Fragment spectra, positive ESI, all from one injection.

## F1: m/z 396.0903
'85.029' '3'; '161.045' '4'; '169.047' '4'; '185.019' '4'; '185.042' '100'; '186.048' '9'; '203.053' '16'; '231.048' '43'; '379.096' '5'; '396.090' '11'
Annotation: Likely DIMBOA + O-Hex, COc1ccc2c(c1)OC(OC1OC(CO)C(O)C(O)C1O)C(=O)N2O or a close isomer (C15H19NO10, [M+Na]+). Estimated probability 0.83. It comes off at 2.1 min.
Peak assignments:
169.047 C6H10NaO4+
185.042 C6H10NaO5+
203.053 C6H12NaO6+
231.048 C7H12NaO7+
396.090 C15H19NNaO10+ precursor
Chance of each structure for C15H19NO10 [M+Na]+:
83% DIMBOA + O-Hex, COc1ccc2c(c1)OC(OC1OC(CO)C(O)C(O)C1O)C(=O)N2O
17% none of these

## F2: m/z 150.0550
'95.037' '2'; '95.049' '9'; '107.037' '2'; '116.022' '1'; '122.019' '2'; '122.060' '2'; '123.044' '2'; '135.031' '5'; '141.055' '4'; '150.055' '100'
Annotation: Likely formula C8H7NO2 ([M+H]+, ion C8H8NO2+). Estimated probability 0.88. It comes off at 2.1 min.
Peak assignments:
95.037 C5H5NO+•
95.049 C6H7O+
107.037 C6H5NO+•
122.060 C7H8NO+
123.044 C7H7O2+
135.031 C7H5NO2+•
150.055 C8H8NO2+ precursor

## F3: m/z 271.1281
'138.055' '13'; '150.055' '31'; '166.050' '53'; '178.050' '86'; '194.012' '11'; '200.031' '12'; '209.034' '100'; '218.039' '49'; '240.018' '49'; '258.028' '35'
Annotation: Tentative composition C12H19N2O5+. This scan alone may not settle the call. Some main peaks are unassigned, so the spectrum may be mixed. It comes off at 2.1 min.

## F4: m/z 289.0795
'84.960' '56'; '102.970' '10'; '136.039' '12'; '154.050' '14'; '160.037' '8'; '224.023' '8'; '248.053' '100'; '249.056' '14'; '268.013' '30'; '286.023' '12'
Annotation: Tentative composition C12H14N2NaO5+. Another ion of the same compound would help confirm this. Estimated probability 0.87. It comes off at 2.1 min.
Peak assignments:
136.039 C7H6NO2+
154.050 C7H8NO3+
160.037 C7H7NNaO2+
248.053 C10H11NNaO5+

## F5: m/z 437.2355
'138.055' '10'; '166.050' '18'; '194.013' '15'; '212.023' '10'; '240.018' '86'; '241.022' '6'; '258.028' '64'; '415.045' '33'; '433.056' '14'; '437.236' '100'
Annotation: Tentative composition C18H38NaO10+. Another ion of the same compound would help confirm this. It comes off at 2.1 min.

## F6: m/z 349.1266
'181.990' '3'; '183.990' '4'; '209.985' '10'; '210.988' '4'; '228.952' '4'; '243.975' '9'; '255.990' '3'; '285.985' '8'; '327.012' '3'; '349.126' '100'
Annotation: Tentative composition C16H22NaO7+. Another ion of the same compound would help confirm this. It comes off at 2.1 min.

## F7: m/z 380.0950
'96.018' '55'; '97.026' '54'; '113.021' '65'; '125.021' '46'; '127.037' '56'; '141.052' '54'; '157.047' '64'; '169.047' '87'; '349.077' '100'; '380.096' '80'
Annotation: Likely formula C15H19NO9 ([M+Na]+, ion C15H19NNaO9+). Estimated probability 0.81. It comes off at 2.1 min.
Peak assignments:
97.026 C3H6NaO2+
113.021 C3H6NaO3+
125.021 C4H6NaO3+
127.037 C4H8NaO3+
141.052 C5H10NaO3+
157.047 C5H10NaO4+
169.047 C6H10NaO4+
349.077 C14H16NNaO8+•
380.096 C15H19NNaO9+ precursor
Chance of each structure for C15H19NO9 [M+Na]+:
45% CON1C(=O)C(OC2OC(CO)C(O)C(O)C2O)Oc2ccccc21
55% none of these

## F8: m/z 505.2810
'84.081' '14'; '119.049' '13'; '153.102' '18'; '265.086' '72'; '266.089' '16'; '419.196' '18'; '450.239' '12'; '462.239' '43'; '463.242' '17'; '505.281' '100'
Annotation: Tentative composition C29H37N4O4+. Estimated probability 0.59. It comes off at 2.1 min.
Peak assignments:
84.081 C5H10N+
119.049 C8H7O+
153.102 C8H13N2O+
265.086 C17H13O3+
419.196 C25H27N2O4+
450.239 C26H32N3O4+
462.239 C27H32N3O4+
505.281 C29H37N4O4+ precursor

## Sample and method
Sample origin: Zea mays
Acquired on: Q-Exactive
Preparation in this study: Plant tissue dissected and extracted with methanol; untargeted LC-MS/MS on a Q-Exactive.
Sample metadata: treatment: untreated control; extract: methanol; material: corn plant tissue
Study: Corn-Bacillus Interaction V
